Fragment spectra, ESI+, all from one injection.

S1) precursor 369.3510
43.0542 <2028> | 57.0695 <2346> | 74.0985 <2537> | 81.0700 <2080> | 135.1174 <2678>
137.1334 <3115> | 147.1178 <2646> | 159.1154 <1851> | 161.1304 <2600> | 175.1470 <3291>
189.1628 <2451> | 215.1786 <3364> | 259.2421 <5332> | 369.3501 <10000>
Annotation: Small ions: 135.1174 C10H15+, 81.0700 C6H9+, 57.0695 C4H9+, 43.0542 C3H7+. No formula scored well. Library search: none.

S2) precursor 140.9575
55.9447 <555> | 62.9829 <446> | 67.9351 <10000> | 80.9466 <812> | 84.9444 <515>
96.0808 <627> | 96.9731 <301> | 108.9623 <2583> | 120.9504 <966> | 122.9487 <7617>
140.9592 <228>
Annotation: Likely inorganic or metal-containing ion.

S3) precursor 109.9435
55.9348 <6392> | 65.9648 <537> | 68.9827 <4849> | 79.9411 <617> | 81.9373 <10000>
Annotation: Likely inorganic or metal-containing ion.

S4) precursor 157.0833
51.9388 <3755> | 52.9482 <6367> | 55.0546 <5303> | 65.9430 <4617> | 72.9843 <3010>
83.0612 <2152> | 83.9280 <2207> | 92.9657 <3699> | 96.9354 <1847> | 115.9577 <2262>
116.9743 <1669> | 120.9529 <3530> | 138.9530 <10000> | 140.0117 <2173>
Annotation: No formula scored well. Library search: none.

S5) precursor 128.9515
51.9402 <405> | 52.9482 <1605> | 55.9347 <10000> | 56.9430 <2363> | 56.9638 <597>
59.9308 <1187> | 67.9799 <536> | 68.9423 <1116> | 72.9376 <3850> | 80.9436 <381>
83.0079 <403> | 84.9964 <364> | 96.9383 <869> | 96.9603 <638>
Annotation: Likely inorganic or metal-containing ion.

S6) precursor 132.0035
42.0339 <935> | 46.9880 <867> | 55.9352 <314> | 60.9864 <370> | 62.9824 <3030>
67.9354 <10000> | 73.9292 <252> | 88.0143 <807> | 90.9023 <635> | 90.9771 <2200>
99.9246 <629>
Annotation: Likely inorganic or metal-containing ion.

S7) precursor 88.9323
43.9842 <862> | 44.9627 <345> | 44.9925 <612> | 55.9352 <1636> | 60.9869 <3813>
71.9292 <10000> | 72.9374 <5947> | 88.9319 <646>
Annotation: Likely inorganic or metal-containing ion.

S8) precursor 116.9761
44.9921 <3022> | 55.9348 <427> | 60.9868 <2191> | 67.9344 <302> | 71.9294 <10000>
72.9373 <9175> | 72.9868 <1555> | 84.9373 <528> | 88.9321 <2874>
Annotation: Likely inorganic or metal-containing ion.

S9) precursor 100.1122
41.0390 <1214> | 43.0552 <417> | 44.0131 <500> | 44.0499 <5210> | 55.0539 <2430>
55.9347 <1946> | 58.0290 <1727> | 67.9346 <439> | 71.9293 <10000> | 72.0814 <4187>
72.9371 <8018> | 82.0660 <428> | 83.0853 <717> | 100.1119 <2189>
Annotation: Ion C6H14N+, likely [M+H]+ of C6H13N; structure open. Some main peaks are unassigned, so the spectrum may be mixed.

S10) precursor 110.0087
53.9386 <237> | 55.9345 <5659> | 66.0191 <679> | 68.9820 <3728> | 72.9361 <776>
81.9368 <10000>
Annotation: Likely inorganic or metal-containing ion.

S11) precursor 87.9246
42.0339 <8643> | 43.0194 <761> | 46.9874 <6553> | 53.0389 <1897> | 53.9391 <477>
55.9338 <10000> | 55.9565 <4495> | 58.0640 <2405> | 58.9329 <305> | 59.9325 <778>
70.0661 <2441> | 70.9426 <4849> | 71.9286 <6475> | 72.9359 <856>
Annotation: Likely inorganic or metal-containing ion.

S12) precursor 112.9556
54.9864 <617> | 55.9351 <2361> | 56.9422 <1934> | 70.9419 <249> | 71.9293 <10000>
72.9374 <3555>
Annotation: Likely inorganic or metal-containing ion.

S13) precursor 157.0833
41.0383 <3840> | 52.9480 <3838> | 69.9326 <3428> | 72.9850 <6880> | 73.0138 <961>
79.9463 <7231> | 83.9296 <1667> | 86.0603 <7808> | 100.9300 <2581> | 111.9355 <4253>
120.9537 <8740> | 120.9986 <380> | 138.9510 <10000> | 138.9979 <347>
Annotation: Small ions: 86.0603 C4H8NO+. No formula scored well. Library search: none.

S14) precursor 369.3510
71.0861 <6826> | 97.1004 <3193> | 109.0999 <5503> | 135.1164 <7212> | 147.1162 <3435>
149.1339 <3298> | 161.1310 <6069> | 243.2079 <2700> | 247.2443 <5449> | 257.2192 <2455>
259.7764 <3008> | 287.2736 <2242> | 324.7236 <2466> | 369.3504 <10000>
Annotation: Small ions: 147.1162 C11H15+, 135.1164 C10H15+, 97.1004 C7H13+, 71.0861 C5H11+. No formula scored well. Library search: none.

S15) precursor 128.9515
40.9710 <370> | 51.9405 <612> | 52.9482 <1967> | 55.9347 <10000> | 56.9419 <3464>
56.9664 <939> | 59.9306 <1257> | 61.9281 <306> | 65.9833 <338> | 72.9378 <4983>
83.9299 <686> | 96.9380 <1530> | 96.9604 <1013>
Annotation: Likely inorganic or metal-containing ion.

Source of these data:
Organism: Homo sapiens
Mass spectrometer: 6545 Q-TOF LC/MS
Study: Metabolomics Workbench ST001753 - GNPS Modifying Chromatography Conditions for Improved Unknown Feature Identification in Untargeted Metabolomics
Tags: GNPS
